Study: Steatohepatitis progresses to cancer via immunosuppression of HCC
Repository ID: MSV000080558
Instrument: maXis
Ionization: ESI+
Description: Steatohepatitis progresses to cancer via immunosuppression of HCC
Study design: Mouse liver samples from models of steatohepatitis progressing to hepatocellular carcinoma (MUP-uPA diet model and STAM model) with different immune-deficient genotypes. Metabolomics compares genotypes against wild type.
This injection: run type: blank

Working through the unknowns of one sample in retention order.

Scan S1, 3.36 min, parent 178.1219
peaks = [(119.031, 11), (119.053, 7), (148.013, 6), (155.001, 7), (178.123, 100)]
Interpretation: Tentative composition C11H16NO+. This scan alone may not settle the call.

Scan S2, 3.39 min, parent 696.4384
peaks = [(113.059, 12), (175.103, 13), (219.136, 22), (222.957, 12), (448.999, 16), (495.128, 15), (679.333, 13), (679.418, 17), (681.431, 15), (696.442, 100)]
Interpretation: Tentative composition C30H66NO16+. This scan alone may not settle the call.

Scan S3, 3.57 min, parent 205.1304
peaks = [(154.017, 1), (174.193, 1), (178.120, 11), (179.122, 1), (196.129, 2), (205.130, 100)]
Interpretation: Tentative composition C10H18N2NaO+.
Peak formulas, by exact mass: 178.120 C9H17NNaO+ loss of HCN | 205.130 precursor

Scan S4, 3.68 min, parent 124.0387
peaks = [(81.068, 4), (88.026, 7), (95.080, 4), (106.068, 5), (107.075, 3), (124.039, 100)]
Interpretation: Tentative composition C6H6NO2+. This scan alone may not settle the call.

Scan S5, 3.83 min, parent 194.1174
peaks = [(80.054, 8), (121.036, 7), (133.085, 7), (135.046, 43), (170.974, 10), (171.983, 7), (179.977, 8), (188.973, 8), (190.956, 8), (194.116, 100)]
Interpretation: Tentative composition C11H16NO2+. This scan alone may not settle the call.

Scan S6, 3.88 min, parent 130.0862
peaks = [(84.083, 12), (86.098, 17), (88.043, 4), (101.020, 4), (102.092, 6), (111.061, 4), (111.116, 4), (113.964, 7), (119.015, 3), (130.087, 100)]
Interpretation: Tentative composition C6H12NO2+.

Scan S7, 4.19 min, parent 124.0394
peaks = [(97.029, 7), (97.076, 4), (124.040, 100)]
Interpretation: The ion is C6H6NO2+. This scan alone may not settle the call.
Peak formulas, by exact mass: 97.029 C5H5O2+ loss of HCN | 124.040 precursor

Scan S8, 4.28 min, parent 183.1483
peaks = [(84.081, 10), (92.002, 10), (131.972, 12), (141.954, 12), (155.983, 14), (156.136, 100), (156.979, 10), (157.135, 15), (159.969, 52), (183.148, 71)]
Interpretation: The ion is C10H19N2O+. This scan alone may not settle the call. Some main peaks are unassigned, so the spectrum may be mixed.

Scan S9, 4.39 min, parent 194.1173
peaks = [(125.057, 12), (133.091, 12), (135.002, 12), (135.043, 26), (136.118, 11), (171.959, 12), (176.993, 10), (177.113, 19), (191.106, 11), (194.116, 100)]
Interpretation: Tentative composition C11H16NO2+. This scan alone may not settle the call.

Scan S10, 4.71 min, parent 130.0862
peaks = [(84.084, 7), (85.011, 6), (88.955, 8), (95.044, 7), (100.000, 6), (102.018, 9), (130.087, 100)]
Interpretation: The ion is C6H12NO2+.

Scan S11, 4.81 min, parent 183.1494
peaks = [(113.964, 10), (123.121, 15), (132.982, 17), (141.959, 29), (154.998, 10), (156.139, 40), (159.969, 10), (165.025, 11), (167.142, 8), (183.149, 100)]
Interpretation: The ion is C10H19N2O+. This scan alone may not settle the call.

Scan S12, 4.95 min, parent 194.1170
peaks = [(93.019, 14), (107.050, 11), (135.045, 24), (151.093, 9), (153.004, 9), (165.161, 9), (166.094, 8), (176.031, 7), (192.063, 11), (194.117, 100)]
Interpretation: Tentative composition C11H16NO2+.

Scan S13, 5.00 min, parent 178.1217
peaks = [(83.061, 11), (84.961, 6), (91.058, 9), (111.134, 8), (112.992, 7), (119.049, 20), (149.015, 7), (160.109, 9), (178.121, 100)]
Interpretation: Tentative composition C11H16NO+.

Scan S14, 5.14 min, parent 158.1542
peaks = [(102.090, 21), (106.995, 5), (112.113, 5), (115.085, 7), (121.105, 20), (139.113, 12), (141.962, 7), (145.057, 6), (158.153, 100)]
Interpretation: Tentative composition C9H20NO+.

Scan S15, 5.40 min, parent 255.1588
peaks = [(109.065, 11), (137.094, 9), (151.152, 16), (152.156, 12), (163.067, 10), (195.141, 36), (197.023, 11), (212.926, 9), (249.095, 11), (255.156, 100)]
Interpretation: Tentative composition C14H23O4+. This scan alone may not settle the call.

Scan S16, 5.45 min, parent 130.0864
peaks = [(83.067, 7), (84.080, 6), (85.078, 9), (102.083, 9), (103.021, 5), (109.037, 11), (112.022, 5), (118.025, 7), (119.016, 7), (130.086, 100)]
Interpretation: The ion is C6H12NO2+.

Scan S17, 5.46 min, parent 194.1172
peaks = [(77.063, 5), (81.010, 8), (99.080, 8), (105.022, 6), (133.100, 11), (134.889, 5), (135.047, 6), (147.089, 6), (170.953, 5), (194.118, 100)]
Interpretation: Tentative composition C11H16NO2+.

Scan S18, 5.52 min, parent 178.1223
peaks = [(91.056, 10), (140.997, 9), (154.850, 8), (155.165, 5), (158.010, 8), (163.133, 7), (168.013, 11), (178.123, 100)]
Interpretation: Tentative composition C11H16NO+. This scan alone may not settle the call.

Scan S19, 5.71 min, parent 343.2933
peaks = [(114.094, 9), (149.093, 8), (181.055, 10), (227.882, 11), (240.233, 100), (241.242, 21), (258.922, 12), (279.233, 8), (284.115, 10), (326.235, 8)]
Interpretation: Tentative composition C19H39N2O3+.
Peak formulas, by exact mass: 149.093 C5H13N2O3+ | 240.233 C15H30NO+ | 279.233 C18H31O2+ loss of CH8N2O

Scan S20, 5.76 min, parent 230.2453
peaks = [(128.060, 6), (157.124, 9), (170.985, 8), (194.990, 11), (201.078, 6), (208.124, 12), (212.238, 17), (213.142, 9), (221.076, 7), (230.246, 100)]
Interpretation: Tentative composition C14H32NO+. This scan alone may not settle the call.

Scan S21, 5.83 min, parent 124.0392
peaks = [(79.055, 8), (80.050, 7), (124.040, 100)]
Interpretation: The ion is C6H6NO2+. This scan alone may not settle the call.

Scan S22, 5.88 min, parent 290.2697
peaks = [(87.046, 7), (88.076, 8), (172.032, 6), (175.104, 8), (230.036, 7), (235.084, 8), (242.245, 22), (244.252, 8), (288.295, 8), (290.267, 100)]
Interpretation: Tentative composition C16H36NO3+. This scan alone may not settle the call.

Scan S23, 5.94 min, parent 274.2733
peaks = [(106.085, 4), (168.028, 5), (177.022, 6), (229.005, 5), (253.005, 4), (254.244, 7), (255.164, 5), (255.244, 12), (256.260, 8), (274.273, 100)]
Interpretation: Tentative composition C16H36NO2+. This scan alone may not settle the call.

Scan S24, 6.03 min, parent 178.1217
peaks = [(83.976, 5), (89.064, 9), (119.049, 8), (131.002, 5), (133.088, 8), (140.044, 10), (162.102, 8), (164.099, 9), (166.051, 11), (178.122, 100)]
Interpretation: The ion is C11H16NO+. This scan alone may not settle the call.

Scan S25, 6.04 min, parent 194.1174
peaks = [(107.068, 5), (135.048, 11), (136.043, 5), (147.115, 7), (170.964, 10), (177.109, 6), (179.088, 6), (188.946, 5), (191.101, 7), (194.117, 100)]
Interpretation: Tentative composition C11H16NO2+. This scan alone may not settle the call.

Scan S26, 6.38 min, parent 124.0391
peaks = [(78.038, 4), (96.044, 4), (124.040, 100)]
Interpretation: The ion is C6H6NO2+. This scan alone may not settle the call.

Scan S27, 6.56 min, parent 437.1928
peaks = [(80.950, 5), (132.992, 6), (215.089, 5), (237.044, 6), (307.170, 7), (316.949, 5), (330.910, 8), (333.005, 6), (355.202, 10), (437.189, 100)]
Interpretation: Tentative composition C24H30NaO6+. This scan alone may not settle the call.

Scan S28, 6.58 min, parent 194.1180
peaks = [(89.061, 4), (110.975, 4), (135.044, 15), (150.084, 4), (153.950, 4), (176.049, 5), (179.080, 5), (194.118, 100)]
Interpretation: Tentative composition C11H16NO2+.

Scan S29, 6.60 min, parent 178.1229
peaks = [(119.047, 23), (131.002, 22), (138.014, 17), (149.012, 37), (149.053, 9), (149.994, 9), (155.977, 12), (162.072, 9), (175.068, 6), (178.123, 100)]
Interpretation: Tentative composition C11H16NO+. This scan alone may not settle the call. Some main peaks are unassigned, so the spectrum may be mixed.

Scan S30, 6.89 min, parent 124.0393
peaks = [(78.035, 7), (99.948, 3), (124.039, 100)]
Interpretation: Ion C6H6NO2+, likely [M+H]+ of C6H5NO2; structure open.
Candidates for C6H5NO2 [M+H]+, with the chance of each: 29% Picolinic acid, O=C(O)c1ccccn1 | 71% other
Peak formulas, by exact mass: 78.035 C5H4N+ loss of CH2O2 | 124.039 precursor

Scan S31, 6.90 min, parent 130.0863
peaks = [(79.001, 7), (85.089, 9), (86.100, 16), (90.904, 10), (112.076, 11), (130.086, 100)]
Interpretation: Ion C6H12NO2+, likely [M+H]+ of C6H11NO2; structure open.

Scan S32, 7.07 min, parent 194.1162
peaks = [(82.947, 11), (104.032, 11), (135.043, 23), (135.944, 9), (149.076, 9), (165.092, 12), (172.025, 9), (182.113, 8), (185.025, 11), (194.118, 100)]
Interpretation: The ion is C11H16NO2+. This scan alone may not settle the call.

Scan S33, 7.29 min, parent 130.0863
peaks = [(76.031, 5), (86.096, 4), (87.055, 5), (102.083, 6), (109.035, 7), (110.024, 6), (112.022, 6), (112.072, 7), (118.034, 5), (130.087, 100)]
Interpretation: The ion is C6H12NO2+.

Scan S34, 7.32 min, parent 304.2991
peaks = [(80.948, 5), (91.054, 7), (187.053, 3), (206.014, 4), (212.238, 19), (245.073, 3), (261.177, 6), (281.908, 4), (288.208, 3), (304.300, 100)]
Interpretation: Tentatively Benzododecinium, CCCCCCCCCCCC[N+](C)(C)Cc1ccccc1 or a related isomer (C21H38N, [M]+).
